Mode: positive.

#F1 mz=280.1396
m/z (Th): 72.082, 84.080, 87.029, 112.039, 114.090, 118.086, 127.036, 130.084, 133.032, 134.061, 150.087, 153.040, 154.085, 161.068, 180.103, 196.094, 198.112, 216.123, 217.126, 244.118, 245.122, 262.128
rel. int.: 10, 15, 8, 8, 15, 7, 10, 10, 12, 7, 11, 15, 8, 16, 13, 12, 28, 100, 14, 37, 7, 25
Ion formula C11H22NO7+; adduct and structure open. A better scan would help confirm this. RT 18 s.

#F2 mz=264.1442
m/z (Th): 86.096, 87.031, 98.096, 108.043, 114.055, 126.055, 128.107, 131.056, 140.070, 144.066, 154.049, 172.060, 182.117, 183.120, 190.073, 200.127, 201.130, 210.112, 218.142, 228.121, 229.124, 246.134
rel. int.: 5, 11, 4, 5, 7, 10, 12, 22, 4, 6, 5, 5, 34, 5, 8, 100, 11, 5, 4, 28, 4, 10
Ion C11H22NO6+, likely [M+H]+ of C11H21NO6; structure open. A better scan would help confirm this. RT 23 s.
Ranked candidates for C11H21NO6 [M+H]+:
  CC(C)CC(NCC(=O)C(O)C(O)CO)C(=O)O 11%
  other 89%
Assigned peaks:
  86.096: C5H12N+
  98.096: C6H12N+
  108.043: C6H6NO+
  126.055: C6H8NO2+
  140.070: C7H10NO2+
  182.117: C10H16NO2+
  200.127: C10H18NO3+
  228.121: C11H18NO4+

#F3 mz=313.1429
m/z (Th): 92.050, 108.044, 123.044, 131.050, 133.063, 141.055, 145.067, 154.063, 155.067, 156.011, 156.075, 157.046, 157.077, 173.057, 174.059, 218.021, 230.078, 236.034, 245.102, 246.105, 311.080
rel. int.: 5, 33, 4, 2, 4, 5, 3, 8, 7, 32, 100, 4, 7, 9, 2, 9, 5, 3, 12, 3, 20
By mass alone: 156.075 C6H10N3O2+, 108.044 C6H6NO+. RT 228 s.

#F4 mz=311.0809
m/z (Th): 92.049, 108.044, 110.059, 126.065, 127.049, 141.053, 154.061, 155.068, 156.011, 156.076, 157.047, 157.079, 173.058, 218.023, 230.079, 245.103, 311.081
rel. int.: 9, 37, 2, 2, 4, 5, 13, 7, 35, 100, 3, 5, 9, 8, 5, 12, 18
[M+H]+ of C12H14N4O4S, probably Sulfadimethoxine, COc1cc(NS(=O)(=O)c2ccc(N)cc2)nc(OC)n1. RT 230 s.
Ranked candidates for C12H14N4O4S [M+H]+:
  Sulfadimethoxine, COc1cc(NS(=O)(=O)c2ccc(N)cc2)nc(OC)n1 79%
  sulphamoprine, COc1cc(OC)nc(NS(=O)(=O)c2ccc(N)cc2)n1 9%
  Sulfadoxine, COc1ncnc(NS(=O)(=O)c2ccc(N)cc2)c1OC 5%
  other 7%
Assigned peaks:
  92.049: C6H6N+ from *c1ccc(N)cc1
  108.044: C6H6NO+
  154.061: C6H8N3O2+ from *Nc1cc(OC)nc(OC)n1
  156.011: C6H6NO2S+ from *S(=O)(=O)c1ccc(N)cc1
  156.076: C6H10N3O2+ from *Nc1cc(OC)nc(OC)n1
  245.103: C12H13N4O2+
  311.081: precursor

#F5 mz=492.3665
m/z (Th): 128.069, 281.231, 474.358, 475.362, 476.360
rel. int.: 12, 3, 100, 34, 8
Tentative composition C29H50NO5+. A better scan would help confirm this. RT 235 s.

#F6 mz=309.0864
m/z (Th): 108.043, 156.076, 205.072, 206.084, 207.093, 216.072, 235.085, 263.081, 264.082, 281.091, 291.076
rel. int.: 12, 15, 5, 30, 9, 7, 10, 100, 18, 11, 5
[M+H]+ of C17H12N2O4, probably Flazin, O=C(O)c1cc2c([nH]c3ccccc32)c(-c2ccc(CO)o2)n1. RT 241 s.
Ranked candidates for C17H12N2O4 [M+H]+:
  Flazin, O=C(O)c1cc2c([nH]c3ccccc32)c(-c2ccc(CO)o2)n1 80%
  other 20%
Assigned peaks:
  108.043: C6H6NO+
  235.085: C15H11N2O+
  263.081: C16H11N2O2+

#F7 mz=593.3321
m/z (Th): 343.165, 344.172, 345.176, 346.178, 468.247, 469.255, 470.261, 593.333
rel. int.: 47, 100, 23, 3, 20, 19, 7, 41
Ion C33H45N4O6+, likely [M+H]+ of C33H44N4O6; structure open. RT 246 s.
Ranked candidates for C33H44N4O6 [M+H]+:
  CCC1=C(C)C(Cc2[nH]c(C=C3N=C(CC4NC(=O)C(C)C4CC)C(C)=C3CCC(=O)O)c(CCC(=O)O)c2C)NC1=O (in silico) 16%
  other 84%
Assigned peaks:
  343.165: C22H21N3O+•
  344.172: C22H22N3O+
  469.255: C28H37O6+
  593.333: precursor

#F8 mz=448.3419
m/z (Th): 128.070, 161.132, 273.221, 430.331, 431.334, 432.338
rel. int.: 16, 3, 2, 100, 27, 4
Ion formula C27H46NO4+; adduct and structure open. A better scan would help confirm this. RT 250 s.

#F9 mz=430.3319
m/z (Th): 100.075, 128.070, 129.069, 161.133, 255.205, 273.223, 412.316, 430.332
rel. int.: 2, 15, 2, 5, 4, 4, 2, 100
By mass alone: 129.069 C10H9+, 128.070 C6H10NO2+, 100.075 C5H10NO+. RT 251 s.

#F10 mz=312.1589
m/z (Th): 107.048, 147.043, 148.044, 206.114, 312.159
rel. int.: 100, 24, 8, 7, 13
Tentative composition C19H22NO3+. RT 265 s.
Assigned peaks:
  107.048: C7H7O+
  147.043: C9H7O2+
  312.159: precursor

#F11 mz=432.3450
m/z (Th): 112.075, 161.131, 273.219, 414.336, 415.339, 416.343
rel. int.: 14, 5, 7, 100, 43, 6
Tentative composition C27H46NO3+. A better scan would help confirm this. RT 270 s.

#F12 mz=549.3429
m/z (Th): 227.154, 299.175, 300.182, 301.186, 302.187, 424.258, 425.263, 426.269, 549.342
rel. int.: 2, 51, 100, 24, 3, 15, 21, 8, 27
Ion C32H45N4O4+, likely [M+H]+ of C32H44N4O4; structure open. A better scan would help confirm this. RT 275 s.
Assigned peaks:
  300.182: C18H24N2O2+•
  425.263: C25H35N3O3+•

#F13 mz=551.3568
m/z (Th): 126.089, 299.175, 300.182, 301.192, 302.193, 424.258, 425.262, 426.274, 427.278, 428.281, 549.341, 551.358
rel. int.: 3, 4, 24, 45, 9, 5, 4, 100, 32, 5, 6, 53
Tentative composition C32H47N4O4+. RT 278 s.
Assigned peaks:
  300.182: C18H24N2O2+•
  551.358: precursor

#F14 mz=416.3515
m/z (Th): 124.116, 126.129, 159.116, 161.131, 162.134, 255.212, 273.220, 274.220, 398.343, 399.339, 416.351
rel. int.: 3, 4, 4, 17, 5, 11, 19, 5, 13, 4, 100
Ion formula C27H46NO2+; adduct and structure open. A better scan would help confirm this. RT 303 s.

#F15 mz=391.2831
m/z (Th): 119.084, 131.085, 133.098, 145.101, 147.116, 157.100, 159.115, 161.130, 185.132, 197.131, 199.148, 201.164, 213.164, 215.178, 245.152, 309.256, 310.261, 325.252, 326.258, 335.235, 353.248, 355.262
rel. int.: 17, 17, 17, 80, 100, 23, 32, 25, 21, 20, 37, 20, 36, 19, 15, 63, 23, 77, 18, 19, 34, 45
Tentatively 12-Ketolithocholic acid, CC(CCC(=O)O)C1CCC2C3CCC4CC(O)CCC4(C)C3CC(=O)C12C (C24H38O4, [M+H]+). RT 341 s.
Ranked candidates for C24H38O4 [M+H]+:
  12-Ketolithocholic acid, CC(CCC(=O)O)C1CCC2C3CCC4CC(O)CCC4(C)C3CC(=O)C12C 52%
  7beta-Hydroxy-12-oxo-5beta-cholan-24-oic Acid, CC(CCC(=O)O)C1CCC2C3C(O)CC4CCCCC4(C)C3CC(=O)C12C 4%
  other 44%
Assigned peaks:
  119.084: C9H11+
  131.085: C10H11+
  145.101: C11H13+
  147.116: C11H15+
  157.100: C12H13+
  159.115: C12H15+
  161.130: C12H17+
  197.131: C15H17+
  215.178: C16H23+
  245.152: C16H21O2+
  309.256: C23H33+

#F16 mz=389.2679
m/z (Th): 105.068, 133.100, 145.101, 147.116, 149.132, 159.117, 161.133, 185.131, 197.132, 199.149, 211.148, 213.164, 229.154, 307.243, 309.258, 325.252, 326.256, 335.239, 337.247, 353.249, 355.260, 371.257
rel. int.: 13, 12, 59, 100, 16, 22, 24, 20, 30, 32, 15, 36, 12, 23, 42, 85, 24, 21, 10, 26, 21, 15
Ion formula C24H37O4+; adduct and structure open. This ion alone may not settle the call. RT 343 s.

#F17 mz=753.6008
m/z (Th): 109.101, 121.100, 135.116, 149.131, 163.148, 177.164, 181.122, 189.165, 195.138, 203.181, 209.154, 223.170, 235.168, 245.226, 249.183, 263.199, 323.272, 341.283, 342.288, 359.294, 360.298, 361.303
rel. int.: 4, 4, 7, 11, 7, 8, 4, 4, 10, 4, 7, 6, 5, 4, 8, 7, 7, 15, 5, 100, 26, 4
Ion formula C48H81O6+; adduct and structure open. RT 414 s.

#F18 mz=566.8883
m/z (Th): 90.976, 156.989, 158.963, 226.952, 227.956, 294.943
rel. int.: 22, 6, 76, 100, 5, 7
Likely inorganic or metal-containing ion. RT 716 s.

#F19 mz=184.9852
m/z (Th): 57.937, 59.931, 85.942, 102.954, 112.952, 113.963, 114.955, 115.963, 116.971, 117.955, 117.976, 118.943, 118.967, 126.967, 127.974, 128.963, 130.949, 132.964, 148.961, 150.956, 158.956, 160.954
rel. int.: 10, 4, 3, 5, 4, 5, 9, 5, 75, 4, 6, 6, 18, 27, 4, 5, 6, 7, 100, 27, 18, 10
Likely inorganic or metal-containing ion. RT 733 s.

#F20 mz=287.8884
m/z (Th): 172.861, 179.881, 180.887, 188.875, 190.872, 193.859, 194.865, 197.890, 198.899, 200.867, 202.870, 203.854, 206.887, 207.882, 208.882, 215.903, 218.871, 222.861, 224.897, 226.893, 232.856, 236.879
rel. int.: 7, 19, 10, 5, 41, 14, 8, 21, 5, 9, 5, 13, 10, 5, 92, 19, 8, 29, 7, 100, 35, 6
Likely inorganic or metal-containing ion. RT 741 s.

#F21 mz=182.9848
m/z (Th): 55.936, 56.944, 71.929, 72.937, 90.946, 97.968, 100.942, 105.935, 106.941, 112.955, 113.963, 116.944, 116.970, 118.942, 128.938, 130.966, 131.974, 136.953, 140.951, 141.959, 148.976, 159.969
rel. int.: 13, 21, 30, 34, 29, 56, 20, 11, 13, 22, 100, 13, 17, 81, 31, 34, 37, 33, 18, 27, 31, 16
Likely inorganic or metal-containing ion. RT 743 s.

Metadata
Source: Homo sapiens
MS platform: impact
Material: feces
Clinical group: ulcerative colitis
Treatment: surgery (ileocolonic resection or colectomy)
Data set: SEED Grants - IBD Fecal
